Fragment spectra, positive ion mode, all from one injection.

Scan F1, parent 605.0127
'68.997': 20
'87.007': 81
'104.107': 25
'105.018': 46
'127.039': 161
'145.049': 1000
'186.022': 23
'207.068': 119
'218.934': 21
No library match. No formula scored well. Fragments with one fitting formula: 145.049 C6H9O4+, 127.039 C6H7O3+, 87.007 C3H3O3+. It comes off at 11.3 min.

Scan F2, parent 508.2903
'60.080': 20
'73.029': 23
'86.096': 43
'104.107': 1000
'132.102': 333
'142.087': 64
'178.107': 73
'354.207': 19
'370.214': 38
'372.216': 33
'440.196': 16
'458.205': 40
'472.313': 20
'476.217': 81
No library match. Formula candidates: C27H42NO8+ 0.82. If C27H42NO8+: peaks explained: 178.107 C7H16NO4+, 142.087 C7H12NO2+, 132.102 C6H14NO2+, 104.107 C5H14NO+, 86.096 C5H12N+. It comes off at 11.3 min.

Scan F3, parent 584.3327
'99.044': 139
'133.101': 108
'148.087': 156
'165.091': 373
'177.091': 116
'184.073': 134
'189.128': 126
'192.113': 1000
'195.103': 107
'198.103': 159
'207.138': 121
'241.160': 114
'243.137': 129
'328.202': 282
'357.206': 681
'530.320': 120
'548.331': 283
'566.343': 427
Composition C32H46N3O7+; not identified further. This scan alone may not settle the call. (p = 0.91). It comes off at 11.4 min.
Peak formulas, by exact mass: 99.044 C5H7O2+ | 133.101 C10H13+ | 148.087 C8H10N3+ | 165.091 C10H13O2+ | 177.091 C11H13O2+ | 184.073 C9H12O4+• | 189.128 C13H17O+ | 192.113 C10H14N3O+ | 198.103 C12H12N3+ | 207.138 C13H19O2+ | 243.137 C16H19O2+ | 328.202 C19H26N3O2+ | 357.206 C22H29O4+

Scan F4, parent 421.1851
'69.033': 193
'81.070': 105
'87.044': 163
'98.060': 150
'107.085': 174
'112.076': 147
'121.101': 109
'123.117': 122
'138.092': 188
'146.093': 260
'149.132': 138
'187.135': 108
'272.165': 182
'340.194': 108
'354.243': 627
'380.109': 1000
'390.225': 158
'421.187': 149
Composition C22H29O8+; not identified further. This scan alone may not settle the call. Much of the strong signal is not assigned to this ion. It comes off at 11.9 min.

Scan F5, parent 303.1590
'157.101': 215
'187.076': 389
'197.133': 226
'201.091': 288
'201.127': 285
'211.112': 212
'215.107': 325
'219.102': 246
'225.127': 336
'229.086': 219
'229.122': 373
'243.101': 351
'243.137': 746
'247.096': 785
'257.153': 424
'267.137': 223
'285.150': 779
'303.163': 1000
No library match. No formula scored well. Neutral losses: 2 H2O to 267.137, CH2O2 to 257.153, C4H8 to 247.096, C2H4O2 to 243.137. Fragments with one fitting formula: 157.101 C12H13+. It comes off at 12.0 min.

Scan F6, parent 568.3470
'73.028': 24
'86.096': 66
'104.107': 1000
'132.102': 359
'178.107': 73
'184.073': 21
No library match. Formula candidates: C30H50NO9+ 0.76. If C30H50NO9+: main product ions: 178.107 C7H16NO4+, 132.102 C6H14NO2+, 104.107 C5H14NO+, 86.096 C5H12N+. It comes off at 12.3 min.

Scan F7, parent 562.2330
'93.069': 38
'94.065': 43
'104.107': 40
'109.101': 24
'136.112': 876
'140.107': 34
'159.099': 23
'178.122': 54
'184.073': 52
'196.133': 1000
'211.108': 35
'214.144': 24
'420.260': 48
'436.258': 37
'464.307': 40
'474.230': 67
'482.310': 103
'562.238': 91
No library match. No formula scored well. Fragments with one fitting formula: 136.112 C9H14N+. It comes off at 12.3 min.

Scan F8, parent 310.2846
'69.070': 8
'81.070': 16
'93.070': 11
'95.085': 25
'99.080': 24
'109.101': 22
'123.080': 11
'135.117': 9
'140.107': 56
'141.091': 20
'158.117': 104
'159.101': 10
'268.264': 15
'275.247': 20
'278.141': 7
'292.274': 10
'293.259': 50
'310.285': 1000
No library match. No formula scored well. Neutral losses: NH3 to 293.259, H2O + NH3 to 275.247. Fragments with one fitting formula: 140.107 C8H14NO+, 135.117 C10H15+, 123.080 C8H11O+, 109.101 C8H13+, 99.080 C6H11O+, 95.085 C7H11+, 93.070 C7H9+, 81.070 C6H9+, 69.070 C5H9+. It comes off at 12.4 min.

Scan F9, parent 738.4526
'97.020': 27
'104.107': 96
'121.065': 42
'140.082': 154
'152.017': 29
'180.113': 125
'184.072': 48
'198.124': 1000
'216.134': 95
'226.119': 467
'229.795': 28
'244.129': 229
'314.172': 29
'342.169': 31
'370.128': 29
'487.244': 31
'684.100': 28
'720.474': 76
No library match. No formula scored well. Fragments with one fitting formula: 140.082 C6H10N3O+, 104.107 C5H14NO+. It comes off at 12.6 min.

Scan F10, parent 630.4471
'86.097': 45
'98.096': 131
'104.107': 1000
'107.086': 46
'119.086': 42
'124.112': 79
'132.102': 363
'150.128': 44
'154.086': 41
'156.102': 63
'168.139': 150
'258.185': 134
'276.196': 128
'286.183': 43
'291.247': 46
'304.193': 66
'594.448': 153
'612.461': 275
Best ion formula, uncertain: C36H60N3O6+. This scan alone may not settle the call. (p = 0.84). It comes off at 13.0 min.
Peak formulas, by exact mass: 86.097 C5H12N+ | 98.096 C6H12N+ | 104.107 C5H14NO+ | 107.086 C8H11+ | 119.086 C9H11+ | 124.112 C8H14N+ | 132.102 C6H14NO2+ | 150.128 C10H16N+ | 154.086 C8H12NO2+ | 156.102 C8H14NO2+ | 168.139 C10H18NO+ | 258.185 C17H24NO+ | 276.196 C17H26NO2+

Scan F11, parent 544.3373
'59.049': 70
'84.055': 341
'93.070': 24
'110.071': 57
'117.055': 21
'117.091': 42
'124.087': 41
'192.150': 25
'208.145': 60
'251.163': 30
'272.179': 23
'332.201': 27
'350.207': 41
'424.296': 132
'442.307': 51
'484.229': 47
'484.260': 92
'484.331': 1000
Best ion formula, uncertain: C30H46N3O6+. (p = 0.57). It comes off at 13.1 min.
Peak formulas, by exact mass: 59.049 C3H7O+ | 84.055 C3H6N3+ | 110.071 C5H8N3+ | 117.091 C6H13O2+ | 124.087 C6H10N3+ | 208.145 C11H18N3O+ | 350.207 C18H28N3O4+ | 424.296 C26H38N3O2+ | 442.307 C26H40N3O3+ | 484.331 C29H44N2O4+•

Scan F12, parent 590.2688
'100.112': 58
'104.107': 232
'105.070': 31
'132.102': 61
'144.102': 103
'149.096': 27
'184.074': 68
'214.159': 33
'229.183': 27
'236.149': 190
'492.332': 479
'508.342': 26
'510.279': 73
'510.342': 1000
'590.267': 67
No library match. No formula scored well. Fragments with one fitting formula: 144.102 C7H14NO2+, 132.102 C6H14NO2+, 104.107 C5H14NO+, 100.112 C6H14N+. It comes off at 13.2 min.

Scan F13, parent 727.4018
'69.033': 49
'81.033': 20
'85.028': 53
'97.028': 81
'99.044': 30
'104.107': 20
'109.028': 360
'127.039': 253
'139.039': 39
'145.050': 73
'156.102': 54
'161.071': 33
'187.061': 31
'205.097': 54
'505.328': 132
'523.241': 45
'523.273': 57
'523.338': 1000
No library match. Formula candidates: C36H59N2O13+ 0.13. Fragments with one fitting formula: 156.102 C8H14NO2+, 145.050 C6H9O4+, 127.039 C6H7O3+, 109.028 C6H5O2+, 97.028 C5H5O2+, 85.028 C4H5O2+. It comes off at 13.3 min.

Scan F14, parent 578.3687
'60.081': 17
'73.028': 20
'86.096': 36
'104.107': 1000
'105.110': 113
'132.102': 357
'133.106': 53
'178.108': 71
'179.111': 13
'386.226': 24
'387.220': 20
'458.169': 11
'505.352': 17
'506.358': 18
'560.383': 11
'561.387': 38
Best ion formula, uncertain: C32H52NO8+. (p = 0.52). It comes off at 14.3 min.
Peak formulas, by exact mass: 104.107 C5H14NO+ | 132.102 C6H14NO2+ | 178.108 C7H16NO4+

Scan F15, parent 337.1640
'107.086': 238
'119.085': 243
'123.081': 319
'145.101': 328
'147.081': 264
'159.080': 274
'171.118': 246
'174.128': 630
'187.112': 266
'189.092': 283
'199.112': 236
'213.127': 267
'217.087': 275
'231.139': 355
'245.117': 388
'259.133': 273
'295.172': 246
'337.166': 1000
C18H25O6+; most likely C18H24O6 as [M+H]+. No structure assigned. (p = 0.75). It comes off at 14.4 min.
Peak formulas, by exact mass: 107.086 C8H11+ | 119.085 C9H11+ | 123.081 C8H11O+ | 145.101 C11H13+ | 147.081 C10H11O+ | 159.080 C11H11O+ | 171.118 C13H15+ | 187.112 C13H15O+ | 189.092 C12H13O2+ | 199.112 C14H15O+ | 213.127 C15H17O+ | 245.117 C15H17O3+ (loss of C3H8O3) | 259.133 C16H19O3+ (loss of C2H6O3) | 337.166 C18H25O6+ (precursor)
Ranked candidates for C18H24O6 [M+H]+: 6-acetoxy-2-methoxy-4-oxopseudoguai-11(13)-en-12,8-olide, C=C1C(=O)OC2CC(C)C3C(OC)CC(=O)C3(C)C(OC(C)=O)C12: 0.14 | something else: 0.86

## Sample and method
Source given for the study: environmental samples
MS platform: Q Exactive
Preparation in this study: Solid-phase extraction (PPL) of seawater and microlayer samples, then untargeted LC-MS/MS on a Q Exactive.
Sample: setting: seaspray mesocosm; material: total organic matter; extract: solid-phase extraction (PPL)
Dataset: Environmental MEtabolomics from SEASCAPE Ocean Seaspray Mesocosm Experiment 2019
